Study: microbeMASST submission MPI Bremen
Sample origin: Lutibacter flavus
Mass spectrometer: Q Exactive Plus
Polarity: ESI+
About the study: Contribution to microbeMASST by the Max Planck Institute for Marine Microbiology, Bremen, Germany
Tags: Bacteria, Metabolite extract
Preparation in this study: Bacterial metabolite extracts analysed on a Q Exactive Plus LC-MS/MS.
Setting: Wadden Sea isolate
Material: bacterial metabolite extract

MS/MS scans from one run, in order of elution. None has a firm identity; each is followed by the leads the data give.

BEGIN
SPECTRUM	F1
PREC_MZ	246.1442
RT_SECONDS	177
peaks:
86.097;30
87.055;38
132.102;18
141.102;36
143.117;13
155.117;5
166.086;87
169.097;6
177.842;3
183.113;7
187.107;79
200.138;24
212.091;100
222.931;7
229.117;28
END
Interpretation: The ion is C10H20N3O4+. Likely class: Carboxylic acids and derivatives. (p = 1.00).
Peak formulas, by exact mass: 229.117 C10H17N2O4+ loss of NH3 | 200.138 C9H18N3O2+ loss of CH2O2 | 187.107 C8H15N2O3+ loss of C2H5NO | 183.113 C9H15N2O2+ loss of CH5NO2 | 169.097 C8H13N2O2+ loss of C2H7NO2 | 166.086 C9H12NO2+ loss of CH8N2O2 | 155.117 C8H15N2O+ loss of C2H5NO3 | 143.117 C7H15N2O+ | 141.102 C7H13N2O+ | 132.102 C6H14NO2+ | 87.055 C3H7N2O+ | 86.097 C5H12N+

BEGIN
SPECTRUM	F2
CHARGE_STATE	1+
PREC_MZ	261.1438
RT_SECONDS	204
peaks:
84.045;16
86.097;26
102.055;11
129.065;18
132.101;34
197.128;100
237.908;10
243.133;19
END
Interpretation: [M+H]+ of C11H20N2O5; a weak lead is Glu-Leu, CC(C)CC(NC(=O)C(N)CCC(=O)O)C(=O)O or something close to it. Likely class: Carboxylic acids and derivatives. (p = 0.52).
Chance of each structure for C11H20N2O5 [M+H]+: Glu-Leu, CC(C)CC(NC(=O)C(N)CCC(=O)O)C(=O)O: 0.30 | glutamylisoleucine, CCC(C)C(NC(=O)C(N)CCC(=O)O)C(=O)O: 0.04 | none of these: 0.66
Peak formulas, by exact mass: 243.133 C11H19N2O4+ loss of H2O | 197.128 C10H17N2O2+ loss of CH2O2 + H2O | 132.101 C6H14NO2+ | 129.065 C5H9N2O2+ | 102.055 C4H8NO2+ | 86.097 C5H12N+ | 84.045 C4H6NO+

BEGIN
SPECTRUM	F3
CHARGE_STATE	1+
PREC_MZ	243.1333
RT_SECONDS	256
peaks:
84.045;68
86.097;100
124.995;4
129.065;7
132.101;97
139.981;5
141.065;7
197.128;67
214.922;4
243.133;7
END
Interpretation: Likely formula C11H18N2O4 ([M+H]+, ion C11H19N2O4+). Likely class: Carboxylic acids and derivatives. (p = 0.81).
Chance of each structure for C11H18N2O4 [M+H]+: 3-(5-butan-2-yl-3,6-dioxopiperazin-2-yl)propanoic acid, CCC(C)C1NC(=O)C(CCC(=O)O)NC1=O: 0.05 | PyroglutamylIsoleucine, CCC(C)C(NC(=O)C1CCC(=O)N1)C(=O)O: 0.05 | Pyroglutamylleucine, CC(C)CC(NC(=O)C1CCC(=O)N1)C(=O)O: 0.05 | none of these: 0.85
Peak formulas, by exact mass: 243.133 C11H19N2O4+ (precursor) | 197.128 C10H17N2O2+ loss of CH2O2 | 141.065 C6H9N2O2+ | 132.101 C6H14NO2+ | 129.065 C5H9N2O2+ | 86.097 C5H12N+ | 84.045 C4H6NO+

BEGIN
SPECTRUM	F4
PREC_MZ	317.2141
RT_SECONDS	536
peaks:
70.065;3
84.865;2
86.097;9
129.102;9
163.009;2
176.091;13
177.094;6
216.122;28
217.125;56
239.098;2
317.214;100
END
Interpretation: By mass alone: 86.097 C5H12N+, 70.065 C4H8N+. Commonly read as 86.097 (leucine or isoleucine immonium), though other structures fit. No confident formula. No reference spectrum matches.

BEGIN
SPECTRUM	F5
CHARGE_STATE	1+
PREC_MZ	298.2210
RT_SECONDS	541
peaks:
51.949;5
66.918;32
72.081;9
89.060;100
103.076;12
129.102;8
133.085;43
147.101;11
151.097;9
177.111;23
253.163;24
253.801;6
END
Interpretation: Tentative composition C13H32NO6+. (p = 0.61).
Peak formulas, by exact mass: 253.163 C11H25O6+ loss of C2H7N | 151.097 C6H15O4+ | 147.101 C7H15O3+ | 133.085 C6H13O3+ | 103.076 C5H11O2+ | 89.060 C4H9O2+

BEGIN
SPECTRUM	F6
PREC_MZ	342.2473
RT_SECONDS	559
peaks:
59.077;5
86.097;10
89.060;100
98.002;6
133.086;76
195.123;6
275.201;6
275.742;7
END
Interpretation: Likely formula C15H32O7 ([M+NH4]+, ion C15H36NO7+). (p = 0.76).
Chance of each structure for C15H32O7 [M+NH4]+: CC(C)OCCOCCOCCOCCOCCOCCO: 0.14 | CCCOCCOCCOCCOCCOCCOCCO: 0.05 | none of these: 0.81
Peak formulas, by exact mass: 195.123 C8H19O5+ | 133.086 C6H13O3+ | 89.060 C4H9O2+

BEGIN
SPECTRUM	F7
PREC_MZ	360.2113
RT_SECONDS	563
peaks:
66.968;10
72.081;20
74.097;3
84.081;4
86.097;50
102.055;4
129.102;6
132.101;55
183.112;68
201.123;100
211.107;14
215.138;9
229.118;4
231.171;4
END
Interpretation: [M+H]+ of C16H29N3O6; a weak lead is Glu-Val-Leu, CC(C)CC(NC(=O)C(NC(=O)C(N)CCC(=O)O)C(C)C)C(=O)O or something close to it. (p = 0.51).
Chance of each structure for C16H29N3O6 [M+H]+: Glu-Val-Leu, CC(C)CC(NC(=O)C(NC(=O)C(N)CCC(=O)O)C(C)C)C(=O)O: 0.32 | Glu-Val-Ile, CCC(C)C(NC(=O)C(NC(=O)C(N)CCC(=O)O)C(C)C)C(=O)O: 0.11 | none of these: 0.57
Peak formulas, by exact mass: 231.171 C11H23N2O3+ | 229.118 C10H17N2O4+ | 215.138 C10H19N2O3+ | 211.107 C10H15N2O3+ | 201.123 C9H17N2O3+ | 183.112 C9H15N2O2+ | 132.101 C6H14NO2+ | 129.102 C6H13N2O+ | 86.097 C5H12N+ | 84.081 C5H10N+ | 72.081 C4H10N+

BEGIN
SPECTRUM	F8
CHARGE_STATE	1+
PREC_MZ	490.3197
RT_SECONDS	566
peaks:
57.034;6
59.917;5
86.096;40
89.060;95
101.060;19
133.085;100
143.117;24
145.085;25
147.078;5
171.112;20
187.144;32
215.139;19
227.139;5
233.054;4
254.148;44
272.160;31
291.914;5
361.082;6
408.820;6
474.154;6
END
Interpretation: Tentative composition C21H48NO11+. Likely class: Organooxygen compounds. (p = 0.77).
Peak formulas, by exact mass: 145.085 C7H13O3+ | 133.085 C6H13O3+ | 101.060 C5H9O2+ | 89.060 C4H9O2+ | 57.034 C3H5O+
